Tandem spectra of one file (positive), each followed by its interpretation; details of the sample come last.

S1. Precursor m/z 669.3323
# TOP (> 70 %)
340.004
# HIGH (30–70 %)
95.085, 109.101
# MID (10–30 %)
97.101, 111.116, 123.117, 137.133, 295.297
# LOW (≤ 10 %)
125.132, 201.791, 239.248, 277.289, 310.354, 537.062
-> By mass alone: 137.133 C10H17+, 123.117 C9H15+, 109.101 C8H13+, 97.101 C7H13+, 95.085 C7H11+. It comes off at 56.6 min.

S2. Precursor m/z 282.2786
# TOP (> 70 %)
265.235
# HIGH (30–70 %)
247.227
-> Tentative composition C18H36NO+. Some main peaks are unassigned, so the spectrum may be mixed. It comes off at 56.8 min.

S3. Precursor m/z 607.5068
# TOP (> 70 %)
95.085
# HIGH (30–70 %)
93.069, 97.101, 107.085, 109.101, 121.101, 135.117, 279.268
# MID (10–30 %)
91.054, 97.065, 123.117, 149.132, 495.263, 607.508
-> Tentative composition C41H67O3+. It comes off at 54.9 min.

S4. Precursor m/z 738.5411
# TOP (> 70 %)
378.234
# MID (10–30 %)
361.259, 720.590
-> Tentative composition C42H77NO7P+. It comes off at 56.6 min.

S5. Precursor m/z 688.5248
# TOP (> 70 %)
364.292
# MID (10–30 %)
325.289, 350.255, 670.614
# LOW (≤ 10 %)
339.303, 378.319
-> The ion is C38H75NO7P+. This scan alone may not settle the call. It comes off at 56.7 min.

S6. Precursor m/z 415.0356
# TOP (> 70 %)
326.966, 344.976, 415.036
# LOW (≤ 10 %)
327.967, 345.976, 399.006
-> Reads as inorganic or metal-containing ion. It comes off at 55.6 min.

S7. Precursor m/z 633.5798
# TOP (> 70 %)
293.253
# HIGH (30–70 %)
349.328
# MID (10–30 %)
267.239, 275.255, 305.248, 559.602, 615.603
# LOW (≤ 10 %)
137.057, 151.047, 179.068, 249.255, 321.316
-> Tentative composition C41H77O4+. This scan alone may not settle the call. It comes off at 55.4 min.

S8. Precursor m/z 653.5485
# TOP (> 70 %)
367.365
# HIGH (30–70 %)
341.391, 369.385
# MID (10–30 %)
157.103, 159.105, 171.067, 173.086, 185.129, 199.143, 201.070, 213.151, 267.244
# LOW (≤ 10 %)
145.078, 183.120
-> The ion is C43H73O4+. This scan alone may not settle the call. It comes off at 57.3 min.

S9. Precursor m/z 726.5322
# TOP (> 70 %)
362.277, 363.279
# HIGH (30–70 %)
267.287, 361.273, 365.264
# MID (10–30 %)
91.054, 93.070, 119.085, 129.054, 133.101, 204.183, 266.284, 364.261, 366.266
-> Tentative composition C41H75NO7P+. The selected precursor is its M+2 isotope peak. It comes off at 55.5 min.

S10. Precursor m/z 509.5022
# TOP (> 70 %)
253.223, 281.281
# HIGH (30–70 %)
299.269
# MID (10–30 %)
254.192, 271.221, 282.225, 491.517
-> The ion is C32H65N2O2+. This scan alone may not settle the call. Some main peaks are unassigned, so the spectrum may be mixed. It comes off at 54.4 min.

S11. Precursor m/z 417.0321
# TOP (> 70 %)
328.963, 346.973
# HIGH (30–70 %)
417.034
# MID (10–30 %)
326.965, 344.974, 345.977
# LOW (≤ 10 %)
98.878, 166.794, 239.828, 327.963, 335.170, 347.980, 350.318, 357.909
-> Reads as inorganic or metal-containing ion. It comes off at 55.7 min.

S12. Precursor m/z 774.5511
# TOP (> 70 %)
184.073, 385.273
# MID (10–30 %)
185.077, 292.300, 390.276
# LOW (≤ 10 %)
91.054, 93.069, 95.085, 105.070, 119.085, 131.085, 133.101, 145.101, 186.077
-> By mass alone: 131.085 C10H11+, 119.085 C9H11+, 105.070 C8H9+, 93.069 C7H9+, 91.054 C7H7+. It comes off at 55.1 min.

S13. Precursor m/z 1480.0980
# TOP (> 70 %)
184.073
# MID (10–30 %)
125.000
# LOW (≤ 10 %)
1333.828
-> Tentative composition C84H157N2O14P2+. It comes off at 58.1 min.

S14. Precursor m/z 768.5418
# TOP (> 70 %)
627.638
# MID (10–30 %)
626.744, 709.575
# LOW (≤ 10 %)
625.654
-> Tentative composition C43H77NO8P+. The selected precursor is its M+2 isotope peak. It comes off at 54.3 min.

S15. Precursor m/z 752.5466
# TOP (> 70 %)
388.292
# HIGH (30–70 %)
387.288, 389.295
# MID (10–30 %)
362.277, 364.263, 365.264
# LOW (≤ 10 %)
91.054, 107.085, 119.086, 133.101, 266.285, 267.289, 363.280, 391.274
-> By mass alone: 133.101 C10H13+, 119.086 C9H11+, 107.085 C8H11+, 91.054 C7H7+. It comes off at 55.8 min.

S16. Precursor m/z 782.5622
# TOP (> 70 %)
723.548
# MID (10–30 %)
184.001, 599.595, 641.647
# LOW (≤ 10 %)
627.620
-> The ion is C42H82NNaO8P+. This scan alone may not settle the call. It comes off at 57.9 min.

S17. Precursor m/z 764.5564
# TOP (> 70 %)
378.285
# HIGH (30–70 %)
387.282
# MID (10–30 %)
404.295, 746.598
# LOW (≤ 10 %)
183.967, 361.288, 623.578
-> The ion is C44H79NO7P+. This scan alone may not settle the call. It comes off at 57.4 min.

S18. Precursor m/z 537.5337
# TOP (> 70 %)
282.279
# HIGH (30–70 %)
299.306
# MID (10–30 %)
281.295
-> Main product ions: 299.306 C18H39N2O+, 282.279 C18H36NO+, 281.295 C18H37N2+. [M+H]+ of C34H68N2O2; a weak lead is N-[2-(hexadecanoylamino)ethyl]hexadecanamide, CCCCCCCCCCCCCCCC(=O)NCCNC(=O)CCCCCCCCCCCCCCC or something close to it. It comes off at 57.5 min.
Chance of each structure for C34H68N2O2 [M+H]+: N-[2-(hexadecanoylamino)ethyl]hexadecanamide, CCCCCCCCCCCCCCCC(=O)NCCNC(=O)CCCCCCCCCCCCCCC (0.68) | other (0.32)

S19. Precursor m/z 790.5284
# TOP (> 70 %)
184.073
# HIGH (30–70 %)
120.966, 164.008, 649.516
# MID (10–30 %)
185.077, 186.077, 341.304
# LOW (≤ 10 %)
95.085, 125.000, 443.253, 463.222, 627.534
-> Tentative composition C43H78NNaO8P+. It comes off at 57.2 min.

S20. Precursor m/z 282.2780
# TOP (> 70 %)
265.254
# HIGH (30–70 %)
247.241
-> Neutral losses: H2O + NH3 to 247.241. Tentative composition C18H36NO+. It comes off at 55.0 min.

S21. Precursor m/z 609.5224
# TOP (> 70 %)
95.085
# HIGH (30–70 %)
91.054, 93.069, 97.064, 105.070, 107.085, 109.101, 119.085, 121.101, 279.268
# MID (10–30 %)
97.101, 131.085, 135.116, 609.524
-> By mass alone: 121.101 C9H13+, 109.101 C8H13+, 107.085 C8H11+, 95.085 C7H11+, 93.069 C7H9+. Ranked ion formulas (unconfirmed): C41H69O3+ (100% of fragment height). Top candidate: [M+H]+ of C41H68O3. It comes off at 55.9 min.

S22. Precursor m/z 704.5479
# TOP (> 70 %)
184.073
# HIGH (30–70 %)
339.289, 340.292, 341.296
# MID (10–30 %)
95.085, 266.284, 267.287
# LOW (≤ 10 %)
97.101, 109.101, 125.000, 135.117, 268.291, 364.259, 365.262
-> By mass alone: 135.117 C10H15+, 109.101 C8H13+, 97.101 C7H13+, 95.085 C7H11+. It comes off at 57.9 min.

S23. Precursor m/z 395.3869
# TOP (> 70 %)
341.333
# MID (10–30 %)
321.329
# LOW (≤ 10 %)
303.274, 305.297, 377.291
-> Tentative composition C26H51O2+. This scan alone may not settle the call. Some main peaks are unassigned, so the spectrum may be mixed. It comes off at 54.7 min.

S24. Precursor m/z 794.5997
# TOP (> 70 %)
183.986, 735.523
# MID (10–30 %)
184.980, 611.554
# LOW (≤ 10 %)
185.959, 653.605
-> Tentative composition C46H83NO7P+. The selected precursor is its M+2 isotope peak. It comes off at 55.1 min.

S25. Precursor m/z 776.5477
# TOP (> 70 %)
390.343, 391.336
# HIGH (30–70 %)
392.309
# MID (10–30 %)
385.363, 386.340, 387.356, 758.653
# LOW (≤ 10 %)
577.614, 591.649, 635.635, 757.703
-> Tentative composition C45H77NO7P+. The selected precursor is its M+2 isotope peak. It comes off at 55.3 min.

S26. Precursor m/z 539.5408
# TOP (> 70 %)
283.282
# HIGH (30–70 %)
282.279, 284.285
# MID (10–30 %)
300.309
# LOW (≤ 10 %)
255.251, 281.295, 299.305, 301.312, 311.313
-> Tentative composition C34H69N2O2+. The selected precursor is its M+2 isotope peak. It comes off at 57.6 min.

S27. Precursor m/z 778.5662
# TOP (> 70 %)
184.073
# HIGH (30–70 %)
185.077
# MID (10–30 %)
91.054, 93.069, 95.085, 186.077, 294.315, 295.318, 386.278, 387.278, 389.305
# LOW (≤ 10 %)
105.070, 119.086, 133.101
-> By mass alone: 119.086 C9H11+, 105.070 C8H9+, 95.085 C7H11+, 93.069 C7H9+, 91.054 C7H7+. It comes off at 57.8 min.

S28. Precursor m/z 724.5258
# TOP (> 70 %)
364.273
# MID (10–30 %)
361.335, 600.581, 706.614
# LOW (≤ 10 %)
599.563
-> The ion is C41H75NO7P+. This scan alone may not settle the call. It comes off at 56.2 min.

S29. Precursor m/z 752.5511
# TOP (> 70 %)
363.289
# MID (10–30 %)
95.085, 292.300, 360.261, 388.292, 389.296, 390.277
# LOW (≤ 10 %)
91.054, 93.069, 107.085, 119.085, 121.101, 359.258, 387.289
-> By mass alone: 121.101 C9H13+, 119.085 C9H11+, 107.085 C8H11+, 95.085 C7H11+, 93.069 C7H9+. It comes off at 57.0 min.

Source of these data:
Species: Homo sapiens
Acquired on: LTQ Orbitrap Velos
Sample: method: lipidomics, positive mode; material: Calu-3 2B4 cells; time: 7 hours; treatment: icMERS-CoV infection
Project: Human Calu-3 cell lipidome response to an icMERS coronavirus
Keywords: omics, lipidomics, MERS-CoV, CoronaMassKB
